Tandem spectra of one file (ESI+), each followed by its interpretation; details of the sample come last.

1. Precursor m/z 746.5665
83.086:4 85.101:27[C6H13+] 87.044:13[C4H7O2+] 89.060:100[C4H9O2+] 97.101:5[C7H13+] 111.117:3 117.091:9[C6H13O2+] 125.096:4 131.071:3 133.086:52 177.112:13[C8H17O4+] 227.128:4[C12H19O4+] 729.537:6[C37H77O13+ (NH3 lost)] 746.567:7[C37H80NO13+ (precursor)]
What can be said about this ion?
Tentatively CCCCCCCCCCCCCOCCOCCOCCOCCOCCOCCOCCOCCOCCOCCOCCOCCO or a related isomer (C37H76O13, [M+NH4]+). Estimated probability 0.51. tR 387 s.
Structure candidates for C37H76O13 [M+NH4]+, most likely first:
0.37 CCCCCCCCCCCCCOCCOCCOCCOCCOCCOCCOCCOCCOCCOCCOCCOCCO
0.04 CC(C)CCCCCCCCCCOCCOCCOCCOCCOCCOCCOCCOCCOCCOCCOCCOCCO
0.59 not listed

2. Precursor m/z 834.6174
83.086:4 85.101:24[C6H13+] 87.044:16[C4H7O2+] 89.060:100[C4H9O2+] 97.101:4 111.117:3 117.091:11[C6H13O2+] 131.070:4 133.086:50 177.112:15[C8H17O4+] 184.074:5 315.290:3 817.589:4[C41H85O15+ (NH3 lost)] 834.628:7
What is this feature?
Tentatively CCCCCCCCCCCCCOCCOCCOCCOCCOCCOCCOCCOCCOCCOCCOCCOCCOCCOCCO or a related isomer (C41H84O15, [M+NH4]+). Estimated probability 0.51. tR 388 s.
Structure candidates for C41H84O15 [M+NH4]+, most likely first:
0.37 CCCCCCCCCCCCCOCCOCCOCCOCCOCCOCCOCCOCCOCCOCCOCCOCCOCCOCCO
0.05 CC(C)CCCCCCCCCCOCCOCCOCCOCCOCCOCCOCCOCCOCCOCCOCCOCCOCCOCCO
0.58 not listed

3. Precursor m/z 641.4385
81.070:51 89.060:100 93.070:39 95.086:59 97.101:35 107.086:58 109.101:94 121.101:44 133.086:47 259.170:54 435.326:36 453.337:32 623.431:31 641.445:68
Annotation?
By mass alone: 109.101 C8H13+, 107.086 C8H11+, 97.101 C7H13+, 95.086 C7H11+, 93.070 C7H9+, 89.060 C4H9O2+, 81.070 C6H9+. Commonly read as 89.060 (polyethylene glycol unit), though other structures fit. Ranked ion formulas (unconfirmed): C32H66O10P+ (100% of fragment height). tR 391 s.

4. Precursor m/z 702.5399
83.086:4[C6H11+] 85.101:25[C6H13+] 87.044:11[C4H7O2+] 89.060:100[C4H9O2+] 97.101:4[C7H13+] 99.117:3 111.117:3 117.091:7[C6H13O2+] 133.086:51 177.112:15[C8H17O4+] 221.138:3 315.289:3 685.511:7[C35H73O12+ (NH3 lost)] 702.544:6[C35H76NO12+ (precursor)]
What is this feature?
C35H76NO12+; most likely C35H72O12 as [M+NH4]+. No structure assigned. Estimated probability 0.80. tR 393 s.
Structure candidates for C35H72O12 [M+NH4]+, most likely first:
0.47 CCCCCCCCCCCCCOCCOCCOCCOCCOCCOCCOCCOCCOCCOCCOCCO
0.04 CC(C)CCCCCCCCCCOCCOCCOCCOCCOCCOCCOCCOCCOCCOCCOCCO
0.49 not listed

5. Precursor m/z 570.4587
85.101:29[C6H13+] 87.044:5[C4H7O2+] 89.060:100[C4H9O2+] 97.101:3 99.117:3 111.117:4[C8H15+] 113.133:3 117.091:5[C6H13O2+] 133.086:60 177.112:18[C8H17O4+] 315.290:3 371.228:7[C16H35O9+ (C13H29N lost)] 553.431:17[C29H61O9+ (NH3 lost)] 570.459:5[C29H64NO9+ (precursor)]
Annotation?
C29H64NO9+; most likely C29H60O9 as [M+NH4]+. No structure assigned. Estimated probability 0.98. tR 393 s.
Structure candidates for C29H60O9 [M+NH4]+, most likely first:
0.24 CCCCCCCCCCCCCOCCOCCOCCOCCOCCOCCOCCOCCO
0.04 CCCCCCCCCCCCOCCOCCOCCOCCOCCOCCOCCOCCOC
0.03 CC(C)CCCCCCCCCCOCCOCCOCCOCCOCCOCCOCCOCCO
0.69 not listed

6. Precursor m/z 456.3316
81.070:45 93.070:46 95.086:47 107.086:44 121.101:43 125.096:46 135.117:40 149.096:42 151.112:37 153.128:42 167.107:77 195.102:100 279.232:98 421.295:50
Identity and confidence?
Precursor loses H2O + NH3 to 421.295. Ranked ion formulas (unconfirmed): C25H46NO6+ (96% of fragment height). The first would be C25H42O6 as [M+NH4]+. Under C25H46NO6+: fragments: 421.295 C25H41O5+, 279.232 C18H31O2+, 195.102 C11H15O3+, 167.107 C10H15O2+, 153.128 C10H17O+, 151.112 C10H15O+, 135.117 C10H15+, 107.086 C8H11+, 95.086 C7H11+, 93.070 C7H9+, 81.070 C6H9+. tR 396 s.

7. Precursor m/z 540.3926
81.070:74[C6H9+] 89.060:44 93.070:100[C7H9+] 95.086:69[C7H11+] 103.039:64[C4H7O3+] 105.070:39[C8H9+] 107.086:67[C8H11+] 109.065:44[C7H9O+] 109.101:52[C8H13+] 111.081:41[C7H11O+] 119.086:47[C9H11+] 121.101:52 125.096:46 133.101:46
Best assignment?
Best ion formula, uncertain: C30H54NO7+. This spectrum alone may not be enough to confirm it. Estimated probability 0.58. tR 396 s.

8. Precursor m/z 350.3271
85.101:46[C6H13+] 89.060:100 99.117:4 107.070:5[C4H11O3+] 111.117:2 113.132:3 133.086:27 151.097:89[C6H15O4+ (C13H29N lost)] 333.300:34[C19H41O4+ (NH3 lost)]
Identity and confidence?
Tentatively 2-[2-(2-tridecoxyethoxy)ethoxy]ethanol, CCCCCCCCCCCCCOCCOCCOCCO or a related isomer (C19H40O4, [M+NH4]+). Estimated probability 0.57. tR 398 s.
Structure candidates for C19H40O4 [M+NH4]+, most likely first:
0.57 2-[2-(2-tridecoxyethoxy)ethoxy]ethanol, CCCCCCCCCCCCCOCCOCCOCCO
0.43 not listed

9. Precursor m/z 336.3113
85.101:19[C6H13+] 89.060:100 97.101:2 99.117:2 107.071:5[C4H11O3+] 133.086:25 151.097:50[C6H15O4+ (C12H27N lost)] 319.285:24[C18H39O4+ (NH3 lost)]
What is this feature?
Likely Triethylene Glycol Monododecyl Ether, CCCCCCCCCCCCOCCOCCOCCO or a close isomer (C18H38O4, [M+NH4]+). Estimated probability 0.72. tR 399 s.
Structure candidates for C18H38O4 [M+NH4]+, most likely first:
0.72 Triethylene Glycol Monododecyl Ether, CCCCCCCCCCCCOCCOCCOCCO
0.06 2-[2-[2-(10-methylundecoxy)ethoxy]ethoxy]ethanol, CC(C)CCCCCCCCCOCCOCCOCCO
0.05 2-[2-[2-(3-methylundecoxy)ethoxy]ethoxy]ethanol, CCCCCCCCC(C)CCOCCOCCOCCO
0.04 2-[2-[2-(9-methylundecoxy)ethoxy]ethoxy]ethanol, CCC(C)CCCCCCCCOCCOCCOCCO
0.03 2-[2-[2-(5-methylundecoxy)ethoxy]ethoxy]ethanol, CCCCCCC(C)CCCCOCCOCCOCCO
0.10 not listed

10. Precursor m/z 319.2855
81.070:11[C6H9+] 85.101:22[C6H13+] 89.060:100 95.086:12[C7H11+] 107.049:14 107.086:7[C8H11+] 109.101:6[C8H13+] 111.081:6[C7H11O+] 119.086:6[C9H11+] 121.101:5 133.086:20 151.097:23[C6H15O4+ (C12H24 lost)] 163.112:7 273.186:6
What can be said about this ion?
Likely Triethylene Glycol Monododecyl Ether, CCCCCCCCCCCCOCCOCCOCCO or a close isomer (C18H38O4, [M+H]+). Estimated probability 0.83. tR 399 s.
Structure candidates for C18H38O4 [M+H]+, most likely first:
0.43 Triethylene Glycol Monododecyl Ether, CCCCCCCCCCCCOCCOCCOCCO
0.57 not listed

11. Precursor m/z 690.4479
81.070:27[C6H9+] 83.086:40[C6H11+] 93.070:26[C7H9+] 95.086:34[C7H11+] 97.101:71[C7H13+] 107.086:43[C8H11+] 109.101:31[C8H13+] 111.080:24[C7H11O+] 125.096:96 189.112:73[C9H17O4+] 213.112:22[C11H17O4+] 227.128:100[C12H19O4+] 397.223:25 485.311:32
What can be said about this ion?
Best ion formula, uncertain: C32H68NO12S+. Another ion of the same compound would help confirm this. Estimated probability 0.60. tR 400 s.

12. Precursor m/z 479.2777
109.005:4[C4H6KO+] 137.000:71[C5H6KO2+] 147.021:4[C7H8KO+] 175.016:3 191.011:21[C8H8KO3+] 193.063:9[C9H14KO2+] 200.995:12[C9H6KO3+] 219.006:100[C9H8KO4+] 237.016:8[C9H10KO5+] 275.068:11 293.079:11[C13H18KO5+ (C12H26O lost)] 349.142:15[C17H26KO5+ (C8H18O lost)] 405.204:4 423.215:3
Best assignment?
Best ion formula, uncertain: C25H44KO6+. Another ion of the same compound would help confirm this. Estimated probability 0.69. tR 400 s.

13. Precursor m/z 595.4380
81.070:11[C6H9+] 93.070:9[C7H9+] 95.086:18[C7H11+] 105.070:16[C8H9+] 107.086:16[C8H11+] 109.101:12[C8H13+] 119.086:18[C9H11+] 121.101:11 133.101:11 145.101:10 147.117:10 203.180:10[C15H23+] 577.426:27[C38H57O4+ (H2O lost)] 595.438:100[C38H59O5+ (precursor)]
Best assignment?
Best ion formula, uncertain: C38H59O5+. A better scan would help confirm this. Estimated probability 0.78. tR 403 s.

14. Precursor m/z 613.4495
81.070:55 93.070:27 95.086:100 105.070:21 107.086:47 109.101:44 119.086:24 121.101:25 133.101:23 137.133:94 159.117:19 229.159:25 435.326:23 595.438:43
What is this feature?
Precursor loses H2O to 595.438. Ranked ion formulas (unconfirmed): C38H61O6+ (100% of fragment height); C37H62N2O3P+ (100% of fragment height). Under C38H61O6+: assigned ions: 595.438 C38H59O5+, 435.326 C30H43O2+, 229.159 C16H21O+, 159.117 C12H15+, 137.133 C10H17+, 119.086 C9H11+, 109.101 C8H13+, 107.086 C8H11+, 105.070 C8H9+, 95.086 C7H11+, 93.070 C7H9+, 81.070 C6H9+. tR 404 s.

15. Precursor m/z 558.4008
81.070:41[C6H9+] 83.086:21[C6H11+] 93.070:26[C7H9+] 95.086:34[C7H11+] 97.101:49[C7H13+] 107.086:24[C8H11+] 109.101:28[C8H13+] 125.096:72 183.138:22[C11H19O2+] 189.112:47[C9H17O4+] 227.128:100[C12H19O4+] 245.139:49[C12H21O5+] 353.269:19[C21H37O4+] 523.363:45[C30H51O7+ (H2O + NH3 lost)]
What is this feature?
Best ion formula, uncertain: C30H56NO8+. tR 404 s.

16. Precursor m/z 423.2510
134.984:4 152.995:26[C3H6O5P+] 162.979:26[C4H4O5P+] 180.990:100[C4H6O6P+] 199.000:4[C4H8O7P+] 237.053:9[C8H14O6P+ (C12H26O lost)] 293.115:3 311.126:3
What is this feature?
Tentatively dibutyl 2-dibutoxyphosphorylbutanedioate, CCCCOC(=O)CC(C(=O)OCCCC)P(=O)(OCCCC)OCCCC (C20H39O7P, [M+H]+). Estimated probability 0.63. tR 404 s.
Structure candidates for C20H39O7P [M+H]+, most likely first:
0.63 dibutyl 2-dibutoxyphosphorylbutanedioate, CCCCOC(=O)CC(C(=O)OCCCC)P(=O)(OCCCC)OCCCC
0.37 not listed

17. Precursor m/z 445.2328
95.086:1[C7H11+] 177.029:4[C4H11NaO4P+] 179.068:15[C8H12NaO3+] 231.040:2[C7H13NaO5P+] 259.035:16[C8H13NaO6P+ (C12H26O lost)] 287.102:6[C11H21NaO5P+ (C9H18O2 lost)] 289.118:1[C11H23NaO5P+ (C9H16O2 lost)] 315.097:20[C12H21NaO6P+ (C8H18O lost)] 333.108:6[C12H23NaO7P+ (C8H16 lost)] 343.165:9[C15H29NaO5P+ (C5H10O2 lost)] 345.181:1[C15H31NaO5P+ (C5H8O2 lost)] 371.160:5[C16H29NaO6P+ (C4H10O lost)] 389.170:19[C16H31NaO7P+ (C4H8 lost)] 445.233:100[C20H39NaO7P+ (precursor)]
What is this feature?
Tentatively dibutyl 2-dibutoxyphosphorylbutanedioate, CCCCOC(=O)CC(C(=O)OCCCC)P(=O)(OCCCC)OCCCC (C20H39O7P, [M+Na]+). Estimated probability 0.54. tR 405 s.
Structure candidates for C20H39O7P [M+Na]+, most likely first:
0.54 dibutyl 2-dibutoxyphosphorylbutanedioate, CCCCOC(=O)CC(C(=O)OCCCC)P(=O)(OCCCC)OCCCC
0.06 CC(C)COC(=O)CC(C(=O)OCC(C)C)P(=O)(OCC(C)C)OCC(C)C (in silico)
0.40 not listed

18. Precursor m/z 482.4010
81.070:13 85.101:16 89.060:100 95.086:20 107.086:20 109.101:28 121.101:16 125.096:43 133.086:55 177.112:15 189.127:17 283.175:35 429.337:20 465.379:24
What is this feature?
By mass alone: 109.101 C8H13+, 107.086 C8H11+, 95.086 C7H11+, 89.060 C4H9O2+, 85.101 C6H13+, 81.070 C6H9+. Commonly read as 89.060 (polyethylene glycol unit), though other structures fit. tR 406 s.

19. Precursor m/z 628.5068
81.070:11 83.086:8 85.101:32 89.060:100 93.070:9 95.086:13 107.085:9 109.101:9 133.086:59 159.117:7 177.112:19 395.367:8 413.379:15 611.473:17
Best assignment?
By mass alone: 159.117 C12H15+, 109.101 C8H13+, 107.085 C8H11+, 95.086 C7H11+, 93.070 C7H9+, 89.060 C4H9O2+, 85.101 C6H13+, 83.086 C6H11+, 81.070 C6H9+. Commonly read as 89.060 (polyethylene glycol unit), though other structures fit. tR 406 s.

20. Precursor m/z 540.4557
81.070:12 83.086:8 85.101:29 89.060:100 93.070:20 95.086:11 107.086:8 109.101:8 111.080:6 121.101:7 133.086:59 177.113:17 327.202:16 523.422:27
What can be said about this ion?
By mass alone: 111.080 C7H11O+, 109.101 C8H13+, 107.086 C8H11+, 95.086 C7H11+, 93.070 C7H9+, 89.060 C4H9O2+, 85.101 C6H13+, 83.086 C6H11+, 81.070 C6H9+. Commonly read as 89.060 (polyethylene glycol unit), though other structures fit. tR 407 s.

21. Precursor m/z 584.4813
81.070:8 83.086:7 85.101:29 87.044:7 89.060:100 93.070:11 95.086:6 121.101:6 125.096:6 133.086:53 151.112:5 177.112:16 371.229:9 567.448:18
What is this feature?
By mass alone: 151.112 C10H15O+, 95.086 C7H11+, 93.070 C7H9+, 89.060 C4H9O2+, 87.044 C4H7O2+, 85.101 C6H13+, 83.086 C6H11+, 81.070 C6H9+. Commonly read as 89.060 (polyethylene glycol unit), though other structures fit. tR 408 s.

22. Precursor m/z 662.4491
81.070:33[C6H9+] 93.070:29[C7H9+] 95.086:42[C7H11+] 97.102:32[C7H13+] 107.086:46[C8H11+] 109.101:100[C8H13+] 125.096:57 147.117:28 189.113:40[C9H17O4+] 227.128:35[C12H19O4+] 383.243:29[C21H35O6+] 399.238:26[C21H35O7+] 427.271:47[C23H39O7+] 553.337:51
Best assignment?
C34H64NO11+; most likely C34H60O11 as [M+NH4]+. No structure assigned. A better scan would help confirm this. Estimated probability 0.90. tR 408 s.
Structure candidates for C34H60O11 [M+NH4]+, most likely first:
0.45 CCCCCCCCCc1ccc(OCCOCCOCCOCCOCCOCCOCCOCCOCCC(=O)O)cc1
0.04 CCCCCCCCCc1ccc(OCCOCCOCCOCCOCCOCCOCCOCCOCC(=O)OC)cc1
0.03 CCCCCCCCc1ccc(OCCOCCOCCOCCOCCOCCOCCOCCOCCOCC=O)cc1
0.48 not listed

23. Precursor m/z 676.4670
81.070:22[C6H9+] 83.086:23[C6H11+] 97.101:55[C7H13+] 107.086:41[C8H11+] 109.101:25[C8H13+] 125.096:100 135.081:24 153.091:28[C9H13O2+] 184.073:28[C9H12O4+•] 189.112:50[C9H17O4+] 217.143:22[C11H21O4+] 227.128:60[C12H19O4+] 443.265:33[C23H39O8+] 471.295:23[C25H43O8+]
What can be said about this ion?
Best ion formula, uncertain: C35H66NO11+. A better scan would help confirm this. Estimated probability 0.72. tR 409 s.
Structure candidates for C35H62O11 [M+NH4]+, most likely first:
0.39 CCCCCCCCCc1ccc(OCCOCCOCCOCCOCCOCCOCCOCCOCCOC(C)=O)cc1
0.61 not listed

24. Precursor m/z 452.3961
81.070:6[C6H9+] 83.086:5[C6H11+] 85.101:48[C6H13+] 89.060:100 93.070:4 95.086:5[C7H11+] 97.065:3 109.101:4[C8H13+] 133.086:64 151.097:4[C6H15O4+] 177.113:10 195.123:5[C8H19O5+] 239.149:35[C10H23O6+] 435.369:46[C24H51O6+ (NH3 lost)]
What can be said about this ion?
Tentatively CCCCCCCCCCCCCCOCCOCCOCCOCCOCCO or a related isomer (C24H50O6, [M+NH4]+). Estimated probability 0.53. tR 409 s.
Structure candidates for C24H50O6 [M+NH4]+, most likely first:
0.53 CCCCCCCCCCCCCCOCCOCCOCCOCCOCCO
0.47 not listed

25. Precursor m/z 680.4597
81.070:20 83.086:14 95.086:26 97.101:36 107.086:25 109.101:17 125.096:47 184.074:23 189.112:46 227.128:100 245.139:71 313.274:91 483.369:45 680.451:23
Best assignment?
Ranked ion formulas (unconfirmed): C34H66NO12+ (100% of fragment height). The first would be C34H62O12 as [M+NH4]+. Under C34H66NO12+: assigned ions: 483.369 C28H51O6+, 313.274 C19H37O3+, 245.139 C12H21O5+, 227.128 C12H19O4+, 189.112 C9H17O4+, 109.101 C8H13+, 107.086 C8H11+, 97.101 C7H13+, 95.086 C7H11+, 83.086 C6H11+, 81.070 C6H9+. tR 410 s.

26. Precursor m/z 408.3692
81.070:9[C6H9+] 85.101:57[C6H13+] 89.060:100 93.070:5[C7H9+] 95.086:5[C7H11+] 99.117:5[C7H15+] 107.071:6[C4H11O3+] 109.101:3 121.101:4 133.086:47 151.097:8[C6H15O4+] 177.112:11 195.123:74[C8H19O5+] 391.342:84[C22H47O5+ (NH3 lost)]
Identity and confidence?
Tentatively 2-[2-[2-(2-tetradecoxyethoxy)ethoxy]ethoxy]ethanol, CCCCCCCCCCCCCCOCCOCCOCCOCCO or a related isomer (C22H46O5, [M+NH4]+). Estimated probability 0.68. tR 410 s.
Structure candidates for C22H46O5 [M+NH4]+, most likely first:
0.68 2-[2-[2-(2-tetradecoxyethoxy)ethoxy]ethoxy]ethanol, CCCCCCCCCCCCCCOCCOCCOCCOCCO
0.32 not listed

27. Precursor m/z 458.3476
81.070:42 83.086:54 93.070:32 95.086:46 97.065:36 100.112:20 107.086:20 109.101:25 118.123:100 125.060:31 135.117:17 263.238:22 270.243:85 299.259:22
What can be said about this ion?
Ranked ion formulas (unconfirmed): C25H48NO6+ (100% of fragment height). Under C25H48NO6+: fragment formulas: 299.259 C18H35O3+, 270.243 C16H32NO2+, 263.238 C18H31O+, 135.117 C10H15+, 125.060 C7H9O2+, 118.123 C6H16NO+, 109.101 C8H13+, 107.086 C8H11+, 100.112 C6H14N+, 97.065 C6H9O+, 95.086 C7H11+, 93.070 C7H9+, 83.086 C6H11+, 81.070 C6H9+. tR 411 s.

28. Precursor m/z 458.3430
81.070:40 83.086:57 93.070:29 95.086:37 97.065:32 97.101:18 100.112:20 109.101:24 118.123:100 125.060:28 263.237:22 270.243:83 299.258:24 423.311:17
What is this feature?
By mass alone: 125.060 C7H9O2+, 118.123 C6H16NO+, 109.101 C8H13+, 100.112 C6H14N+, 97.101 C7H13+, 97.065 C6H9O+, 95.086 C7H11+, 93.070 C7H9+, 83.086 C6H11+, 81.070 C6H9+. Ranked ion formulas (unconfirmed): C24H48N3O3S+ (96% of fragment height). tR 411 s.

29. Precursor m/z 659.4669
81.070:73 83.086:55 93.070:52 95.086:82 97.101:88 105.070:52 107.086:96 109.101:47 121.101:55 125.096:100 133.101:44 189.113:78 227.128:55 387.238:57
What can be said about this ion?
By mass alone: 109.101 C8H13+, 107.086 C8H11+, 105.070 C8H9+, 97.101 C7H13+, 95.086 C7H11+, 93.070 C7H9+, 83.086 C6H11+, 81.070 C6H9+. Ranked ion formulas (unconfirmed): C36H68O8P+ (96% of fragment height); C43H63O5+ (91% of fragment height). tR 412 s.

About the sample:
Acquired on: Q Exactive
Run type: blank
Project: Homechem LCMS data
